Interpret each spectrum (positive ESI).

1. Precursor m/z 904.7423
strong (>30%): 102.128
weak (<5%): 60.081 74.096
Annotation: Best ion formula, uncertain: C57H100NaO6+. The selected precursor is its M+1 isotope peak. The spectrum may be mixed. Eluted at 1435 s. CE 27.5.

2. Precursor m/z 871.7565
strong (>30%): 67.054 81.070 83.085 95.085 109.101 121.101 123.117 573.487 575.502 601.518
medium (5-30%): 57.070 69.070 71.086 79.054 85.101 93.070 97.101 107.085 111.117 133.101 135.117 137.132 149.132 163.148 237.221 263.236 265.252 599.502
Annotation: Best ion formula, uncertain: C55H100NO6+. Eluted at 1436 s. CE 27.5.

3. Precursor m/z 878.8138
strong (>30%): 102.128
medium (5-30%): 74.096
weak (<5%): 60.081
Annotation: Best ion formula, uncertain: C55H108NO6+. This scan alone may not settle the call. Estimated probability 0.75. Eluted at 1436 s. CE 27.5.

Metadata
MS platform: Thermo Q Exactive Orbitrap
Method: positive mode
Run type: pooled QC
Sample metadata: sample source: Heart; material: Heart; chromatography: Reversed phase; Imtakt Cadenza CD-C18 (150 x 2.1mm, 3um)
Title: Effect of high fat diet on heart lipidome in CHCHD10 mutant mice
